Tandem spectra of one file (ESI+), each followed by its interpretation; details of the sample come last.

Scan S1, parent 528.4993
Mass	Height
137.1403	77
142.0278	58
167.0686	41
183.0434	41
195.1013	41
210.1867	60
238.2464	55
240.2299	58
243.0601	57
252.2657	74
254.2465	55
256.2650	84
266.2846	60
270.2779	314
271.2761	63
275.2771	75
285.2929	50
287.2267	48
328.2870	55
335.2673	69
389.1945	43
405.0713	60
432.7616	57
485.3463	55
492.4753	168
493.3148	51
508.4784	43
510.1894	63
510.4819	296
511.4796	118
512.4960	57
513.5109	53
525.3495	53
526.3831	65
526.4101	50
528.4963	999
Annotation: Composition C32H66NO4+; not identified further. This scan alone may not settle the call. It comes off at 12.1 min.

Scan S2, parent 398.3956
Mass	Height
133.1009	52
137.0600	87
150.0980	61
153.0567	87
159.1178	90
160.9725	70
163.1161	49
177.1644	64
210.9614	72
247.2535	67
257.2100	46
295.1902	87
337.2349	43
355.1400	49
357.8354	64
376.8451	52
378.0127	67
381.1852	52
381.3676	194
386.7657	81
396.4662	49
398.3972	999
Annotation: Mass differences fit NH3 to 381.3676. Fragments with one fitting formula: 133.1009 C10H13+. Formula: undetermined. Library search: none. It comes off at 12.1 min.

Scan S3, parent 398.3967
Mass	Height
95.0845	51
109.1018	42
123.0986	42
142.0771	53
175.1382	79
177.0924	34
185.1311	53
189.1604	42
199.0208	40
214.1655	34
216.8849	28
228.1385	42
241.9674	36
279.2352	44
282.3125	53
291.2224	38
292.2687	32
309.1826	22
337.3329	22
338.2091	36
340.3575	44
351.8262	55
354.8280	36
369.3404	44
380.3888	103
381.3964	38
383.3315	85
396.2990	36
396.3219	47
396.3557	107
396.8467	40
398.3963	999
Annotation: Ion formula probably C25H52NO2+. This scan alone may not settle the call. It comes off at 12.1 min.

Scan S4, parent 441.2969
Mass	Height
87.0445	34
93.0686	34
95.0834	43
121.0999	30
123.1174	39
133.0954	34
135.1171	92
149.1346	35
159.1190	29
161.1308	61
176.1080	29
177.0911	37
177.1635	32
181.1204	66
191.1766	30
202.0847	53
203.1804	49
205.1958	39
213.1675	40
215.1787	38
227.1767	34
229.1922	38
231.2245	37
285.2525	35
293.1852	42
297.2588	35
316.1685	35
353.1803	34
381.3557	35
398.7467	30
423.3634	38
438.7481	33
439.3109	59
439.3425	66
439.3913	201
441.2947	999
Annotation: Ion formula probably C26H42NaO4+. It comes off at 12.1 min.

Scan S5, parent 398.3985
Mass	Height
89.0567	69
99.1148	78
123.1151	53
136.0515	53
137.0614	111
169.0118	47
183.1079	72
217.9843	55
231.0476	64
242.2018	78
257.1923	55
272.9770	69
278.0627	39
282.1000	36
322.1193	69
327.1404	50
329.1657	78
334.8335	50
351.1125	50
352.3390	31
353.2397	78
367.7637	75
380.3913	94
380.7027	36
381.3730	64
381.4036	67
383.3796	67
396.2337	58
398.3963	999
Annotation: Ion formula probably C25H52NO2+. It comes off at 12.1 min.

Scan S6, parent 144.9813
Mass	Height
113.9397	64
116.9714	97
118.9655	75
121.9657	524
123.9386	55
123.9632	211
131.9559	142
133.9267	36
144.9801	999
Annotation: Reads as inorganic or metal-containing ion. (p = 0.80). It comes off at 12.1 min.

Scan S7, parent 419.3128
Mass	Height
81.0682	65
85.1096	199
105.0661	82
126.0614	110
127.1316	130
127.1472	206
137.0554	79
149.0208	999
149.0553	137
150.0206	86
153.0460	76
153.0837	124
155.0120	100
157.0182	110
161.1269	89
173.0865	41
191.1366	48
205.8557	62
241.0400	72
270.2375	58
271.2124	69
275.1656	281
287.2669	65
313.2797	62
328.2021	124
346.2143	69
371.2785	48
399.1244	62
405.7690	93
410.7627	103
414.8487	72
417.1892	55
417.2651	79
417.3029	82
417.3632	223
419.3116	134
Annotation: Composition C26H43O4+; not identified further. This scan alone may not settle the call. Some main peaks are unassigned, so the spectrum may be mixed. It comes off at 12.2 min.

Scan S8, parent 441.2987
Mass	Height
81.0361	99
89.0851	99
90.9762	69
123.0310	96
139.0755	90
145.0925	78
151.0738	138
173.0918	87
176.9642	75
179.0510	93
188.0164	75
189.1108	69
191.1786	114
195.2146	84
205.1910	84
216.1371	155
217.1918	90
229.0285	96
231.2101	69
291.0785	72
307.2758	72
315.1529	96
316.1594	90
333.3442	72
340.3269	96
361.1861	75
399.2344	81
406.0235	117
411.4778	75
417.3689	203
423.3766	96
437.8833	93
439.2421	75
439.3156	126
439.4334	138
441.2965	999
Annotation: Ion formula probably C28H41O4+. This scan alone may not settle the call. It comes off at 12.2 min.

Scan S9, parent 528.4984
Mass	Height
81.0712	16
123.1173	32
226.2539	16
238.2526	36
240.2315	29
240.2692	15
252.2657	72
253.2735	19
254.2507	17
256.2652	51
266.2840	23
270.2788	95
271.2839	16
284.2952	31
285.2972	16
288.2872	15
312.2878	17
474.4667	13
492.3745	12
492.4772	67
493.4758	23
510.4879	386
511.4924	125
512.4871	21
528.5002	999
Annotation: Mass differences fit H2O to 510.4879, 2 H2O to 492.4772. Formula: undetermined. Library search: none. It comes off at 12.2 min.

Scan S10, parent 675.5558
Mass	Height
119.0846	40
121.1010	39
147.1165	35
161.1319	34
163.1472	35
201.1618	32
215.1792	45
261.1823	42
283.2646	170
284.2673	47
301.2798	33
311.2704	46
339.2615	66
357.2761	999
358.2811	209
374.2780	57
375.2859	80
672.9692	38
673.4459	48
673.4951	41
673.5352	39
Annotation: Likely formula C42H74O6 ([M+H]+, ion C42H75O6+). (p = 0.86). It comes off at 12.2 min.
Fragment ions: 119.0846 C9H11+; 215.1792 C16H23+; 357.2761 C24H37O2+
Structure candidates for C42H74O6 [M+H]+, most likely first: CCCCCCC(O)CCCCCCCCCCC(=O)OC1CCC2(C)C(CCC3C2CC(O)C2(C)C(C(C)CCC(=O)O)CCC32)C1 (in silico): 0.08; CCCCCCC(O)CCCCCCCCCCC(=O)OC1CCC2(C)C(C1)CC(O)C1C2CCC2(C)C(C(C)CCC(=O)O)CCC12 (in silico): 0.06; something else: 0.86

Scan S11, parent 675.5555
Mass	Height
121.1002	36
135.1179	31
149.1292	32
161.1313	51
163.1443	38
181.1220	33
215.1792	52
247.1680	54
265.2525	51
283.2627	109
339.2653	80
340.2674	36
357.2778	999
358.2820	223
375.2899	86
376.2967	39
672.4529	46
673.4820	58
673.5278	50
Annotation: Likely formula C42H74O6 ([M+H]+, ion C42H75O6+). Class: Steroids and steroid derivatives. (p = 0.86). It comes off at 12.3 min.
Fragment ions: 161.1313 C12H17+; 215.1792 C16H23+; 247.1680 C16H23O2+; 283.2627 C18H35O2+; 339.2653 C24H35O+; 357.2778 C24H37O2+
Structure candidates for C42H74O6 [M+H]+, most likely first: CCCCCCC(O)CCCCCCCCCCC(=O)OC1CCC2(C)C(CCC3C2CC(O)C2(C)C(C(C)CCC(=O)O)CCC32)C1 (in silico): 0.08; CCCCCCC(O)CCCCCCCCCCC(=O)OC1CCC2(C)C(C1)CC(O)C1C2CCC2(C)C(C(C)CCC(=O)O)CCC12 (in silico): 0.06; something else: 0.86

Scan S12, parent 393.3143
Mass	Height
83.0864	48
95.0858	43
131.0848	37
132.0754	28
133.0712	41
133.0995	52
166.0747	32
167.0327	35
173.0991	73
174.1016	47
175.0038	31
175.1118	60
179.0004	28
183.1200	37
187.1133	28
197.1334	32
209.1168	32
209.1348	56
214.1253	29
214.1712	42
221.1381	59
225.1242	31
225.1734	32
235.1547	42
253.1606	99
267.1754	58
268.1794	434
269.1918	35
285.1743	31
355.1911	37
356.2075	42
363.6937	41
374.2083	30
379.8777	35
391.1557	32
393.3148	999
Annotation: Ion formula probably C28H41O+. It comes off at 12.3 min.

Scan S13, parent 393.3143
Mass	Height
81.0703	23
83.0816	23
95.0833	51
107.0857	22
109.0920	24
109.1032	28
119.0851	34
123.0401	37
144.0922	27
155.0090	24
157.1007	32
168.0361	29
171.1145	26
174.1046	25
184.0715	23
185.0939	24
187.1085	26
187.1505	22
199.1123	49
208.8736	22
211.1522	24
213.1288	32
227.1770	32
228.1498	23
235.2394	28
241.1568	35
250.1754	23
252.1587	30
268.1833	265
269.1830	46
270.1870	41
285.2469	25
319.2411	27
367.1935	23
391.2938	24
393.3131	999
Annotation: Ion formula probably C28H41O+. It comes off at 12.3 min.

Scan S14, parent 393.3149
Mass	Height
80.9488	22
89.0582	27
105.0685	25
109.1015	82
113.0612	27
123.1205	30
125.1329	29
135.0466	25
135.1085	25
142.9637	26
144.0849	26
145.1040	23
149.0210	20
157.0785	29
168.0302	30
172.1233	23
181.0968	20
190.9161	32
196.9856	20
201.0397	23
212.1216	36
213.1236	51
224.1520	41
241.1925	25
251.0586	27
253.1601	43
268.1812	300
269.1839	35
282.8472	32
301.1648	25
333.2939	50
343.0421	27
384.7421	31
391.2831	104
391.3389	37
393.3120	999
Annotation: Ion formula probably C28H41O+. This scan alone may not settle the call. It comes off at 12.3 min.

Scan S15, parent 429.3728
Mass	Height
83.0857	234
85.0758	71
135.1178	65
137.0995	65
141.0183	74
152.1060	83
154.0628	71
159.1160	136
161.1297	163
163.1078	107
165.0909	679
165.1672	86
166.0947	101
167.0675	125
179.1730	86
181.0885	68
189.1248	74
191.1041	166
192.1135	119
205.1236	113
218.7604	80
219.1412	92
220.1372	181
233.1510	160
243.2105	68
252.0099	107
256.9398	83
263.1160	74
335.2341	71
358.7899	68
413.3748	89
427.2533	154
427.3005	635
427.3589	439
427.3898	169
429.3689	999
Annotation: Ion formula probably C29H49O2+. This scan alone may not settle the call. It comes off at 12.3 min.

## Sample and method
Species: Mus musculus
MS platform: maXis
Study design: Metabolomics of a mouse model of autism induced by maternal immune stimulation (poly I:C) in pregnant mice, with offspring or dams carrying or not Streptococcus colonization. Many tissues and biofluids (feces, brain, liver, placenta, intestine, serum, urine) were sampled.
Material: feces
Treatment: poly I:C, no Streptococcus
Title: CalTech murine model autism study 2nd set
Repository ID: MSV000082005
